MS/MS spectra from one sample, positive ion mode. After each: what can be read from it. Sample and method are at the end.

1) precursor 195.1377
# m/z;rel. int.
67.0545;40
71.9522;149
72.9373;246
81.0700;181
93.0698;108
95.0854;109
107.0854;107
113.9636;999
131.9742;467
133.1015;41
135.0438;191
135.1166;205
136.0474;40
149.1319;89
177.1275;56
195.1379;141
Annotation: Mass differences fit C2H4O2 to 135.1166. Peaks explained: 135.1166 C10H15+, 95.0854 C7H11+, 81.0700 C6H9+. Ion C12H19O2+, likely [M+H]+ of C12H18O2; structure open. Some main peaks are unassigned, so the spectrum may be mixed. Observed at 5.1 min.

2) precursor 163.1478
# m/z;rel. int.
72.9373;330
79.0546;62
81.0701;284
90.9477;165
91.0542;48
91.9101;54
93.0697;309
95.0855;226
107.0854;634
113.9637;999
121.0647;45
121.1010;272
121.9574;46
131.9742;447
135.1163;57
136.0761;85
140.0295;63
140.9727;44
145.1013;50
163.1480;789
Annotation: Mass differences fit C3H6 to 121.1010, C4H8 to 107.0854, C5H8 to 95.0855. The ion is C12H19+. A better scan would help confirm this. Observed at 5.2 min.

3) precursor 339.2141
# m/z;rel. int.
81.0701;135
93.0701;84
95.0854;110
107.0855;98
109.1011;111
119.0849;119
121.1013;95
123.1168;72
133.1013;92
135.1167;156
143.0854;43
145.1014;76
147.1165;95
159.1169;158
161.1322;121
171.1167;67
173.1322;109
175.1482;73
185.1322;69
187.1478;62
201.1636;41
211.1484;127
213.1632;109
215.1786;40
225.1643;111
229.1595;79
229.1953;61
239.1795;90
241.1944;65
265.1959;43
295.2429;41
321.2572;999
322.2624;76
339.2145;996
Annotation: Fragments with one fitting formula: 173.1322 C13H17+, 161.1322 C12H17+, 159.1169 C12H15+, 135.1167 C10H15+, 119.0849 C9H11+, 109.1011 C8H13+, 95.0854 C7H11+, 81.0701 C6H9+. Observed at 5.2 min.

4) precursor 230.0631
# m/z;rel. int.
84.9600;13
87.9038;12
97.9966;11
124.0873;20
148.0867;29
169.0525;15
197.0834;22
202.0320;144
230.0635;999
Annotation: Mass differences fit C2H4 to 202.0320. Ion C13H12NOS+, likely [M+H]+ of C13H11NOS; structure open. Observed at 5.2 min.
Structure candidates for C13H11NOS [M+H]+, most likely first: CCN1C(=O)c2cccc3c(S)ccc1c23 (in silico) (0.15); something else (0.85)

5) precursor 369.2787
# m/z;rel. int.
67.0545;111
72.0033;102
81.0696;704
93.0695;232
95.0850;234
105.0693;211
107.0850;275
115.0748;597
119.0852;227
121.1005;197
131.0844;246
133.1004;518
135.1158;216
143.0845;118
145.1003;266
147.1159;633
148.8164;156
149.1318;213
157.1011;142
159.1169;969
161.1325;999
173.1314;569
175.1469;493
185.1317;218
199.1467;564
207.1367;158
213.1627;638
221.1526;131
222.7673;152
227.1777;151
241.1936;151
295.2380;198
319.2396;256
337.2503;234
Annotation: Peaks explained: 161.1325 C12H17+, 159.1169 C12H15+, 147.1159 C11H15+, 81.0696 C6H9+. Ion C25H37O2+, likely [M+H-2H2O]+ of C25H40O4; structure open. Likely class: Steroids and steroid derivatives. Observed at 5.3 min.

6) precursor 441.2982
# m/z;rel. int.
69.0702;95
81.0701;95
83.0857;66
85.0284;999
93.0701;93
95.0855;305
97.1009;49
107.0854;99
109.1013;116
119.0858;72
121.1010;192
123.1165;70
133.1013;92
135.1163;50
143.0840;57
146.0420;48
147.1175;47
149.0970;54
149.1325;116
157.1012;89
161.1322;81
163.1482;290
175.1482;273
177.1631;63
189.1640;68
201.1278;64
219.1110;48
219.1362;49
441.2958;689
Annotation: Candidate ion formulas, none certain: C28H41O4+ (score 0.56, explains 100%). If C28H41O4+: main product ions: 175.1482 C13H19+, 163.1482 C12H19+, 121.1010 C9H13+, 109.1013 C8H13+, 95.0855 C7H11+, 85.0284 C4H5O2+. Observed at 5.3 min.

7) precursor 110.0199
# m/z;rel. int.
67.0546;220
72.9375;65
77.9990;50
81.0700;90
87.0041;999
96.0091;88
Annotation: Probably not a sample metabolite as such: magnesium adduct ion, MgC2H4N3O+. A better scan would help confirm this. Observed at 5.4 min.

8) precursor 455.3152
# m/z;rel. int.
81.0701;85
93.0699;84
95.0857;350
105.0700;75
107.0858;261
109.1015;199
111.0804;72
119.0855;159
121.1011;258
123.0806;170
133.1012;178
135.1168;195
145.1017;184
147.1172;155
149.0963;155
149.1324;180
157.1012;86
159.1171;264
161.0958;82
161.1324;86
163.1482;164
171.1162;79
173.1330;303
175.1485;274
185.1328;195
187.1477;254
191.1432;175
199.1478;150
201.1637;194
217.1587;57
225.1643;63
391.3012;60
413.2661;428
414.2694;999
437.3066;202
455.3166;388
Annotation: Mass differences fit H2O to 437.3066. The ion is C29H43O4+. A better scan would help confirm this. Observed at 5.4 min.

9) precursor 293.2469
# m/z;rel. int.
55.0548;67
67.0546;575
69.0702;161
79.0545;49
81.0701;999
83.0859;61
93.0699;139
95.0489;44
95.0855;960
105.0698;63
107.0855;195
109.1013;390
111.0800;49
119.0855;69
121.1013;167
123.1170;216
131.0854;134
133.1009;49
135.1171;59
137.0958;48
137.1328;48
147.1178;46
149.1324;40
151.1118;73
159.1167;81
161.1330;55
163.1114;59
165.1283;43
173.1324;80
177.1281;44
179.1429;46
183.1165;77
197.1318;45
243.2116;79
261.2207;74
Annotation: Main product ions: 95.0855 C7H11+, 81.0701 C6H9+, 67.0546 C5H7+. Tentatively the lipid FA 18:3 methyl ester (C19H32O2, [M+H]+). Observed at 5.4 min.

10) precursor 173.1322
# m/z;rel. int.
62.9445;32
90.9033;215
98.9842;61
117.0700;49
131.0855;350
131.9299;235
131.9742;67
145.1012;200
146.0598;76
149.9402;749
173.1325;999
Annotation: Mass differences fit C2H4 to 145.1012, C3H6 to 131.0855. The ion is C13H17+. A better scan would help confirm this. Observed at 5.4 min.

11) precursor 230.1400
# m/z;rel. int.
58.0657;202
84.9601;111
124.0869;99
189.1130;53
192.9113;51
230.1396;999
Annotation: Ion formula probably C12H16N5+. A better scan would help confirm this. Observed at 5.5 min.

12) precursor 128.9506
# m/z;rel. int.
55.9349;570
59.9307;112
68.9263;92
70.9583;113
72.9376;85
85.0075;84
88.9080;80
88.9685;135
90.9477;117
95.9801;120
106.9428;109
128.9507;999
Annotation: Likely inorganic or metal-containing ion. Observed at 5.5 min.

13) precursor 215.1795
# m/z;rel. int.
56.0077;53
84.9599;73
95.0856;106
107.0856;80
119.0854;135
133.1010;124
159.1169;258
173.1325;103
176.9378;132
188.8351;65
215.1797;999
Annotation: Mass differences fit C3H6 to 173.1325, C4H8 to 159.1169. The ion is C16H23+. A better scan would help confirm this. Observed at 5.5 min.

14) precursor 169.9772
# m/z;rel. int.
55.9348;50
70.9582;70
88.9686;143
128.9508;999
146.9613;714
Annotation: Likely inorganic or metal-containing ion. Observed at 5.5 min.

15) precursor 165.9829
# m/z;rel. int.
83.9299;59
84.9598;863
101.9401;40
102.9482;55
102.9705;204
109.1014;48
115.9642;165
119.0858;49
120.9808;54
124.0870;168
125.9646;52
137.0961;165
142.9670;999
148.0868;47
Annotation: Likely inorganic or metal-containing ion. Observed at 5.5 min.

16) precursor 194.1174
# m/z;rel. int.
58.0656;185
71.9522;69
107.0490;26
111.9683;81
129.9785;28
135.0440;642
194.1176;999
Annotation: Mass differences fit C3H9N to 135.0440. Assigned ions: 135.0440 C8H7O2+, 107.0490 C7H7O+, 58.0656 C3H8N+. [M]+ of C11H16NO2; best candidate, uncertain: (4-carboxyphenyl)methyl-trimethylazanium, C[N+](C)(C)Cc1ccc(C(=O)O)cc1. Observed at 5.5 min.
Structure candidates for C11H16NO2 [M]+, most likely first: (4-carboxyphenyl)methyl-trimethylazanium, C[N+](C)(C)Cc1ccc(C(=O)O)cc1 (0.58); (3-carboxyphenyl)methyl-trimethylazanium, C[N+](C)(C)Cc1cccc(C(=O)O)c1 (0.06); something else (0.36)

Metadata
Organism or sample type: Mus musculus
Acquired on: Q Exactive
Preparation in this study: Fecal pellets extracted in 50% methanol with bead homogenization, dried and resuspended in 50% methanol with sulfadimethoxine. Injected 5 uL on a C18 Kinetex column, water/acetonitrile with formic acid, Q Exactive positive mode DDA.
Setting: chronic disruption of rhythms
Social defeat: SHC
Strain: C57BL/6N
Treatment: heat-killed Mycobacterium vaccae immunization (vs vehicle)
Latitude and longitude as deposited: 40.10 N, 107.25 W
Time: day 48
Material: feces
Method: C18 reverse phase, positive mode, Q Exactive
Title: ONR Primary - Stool
Repository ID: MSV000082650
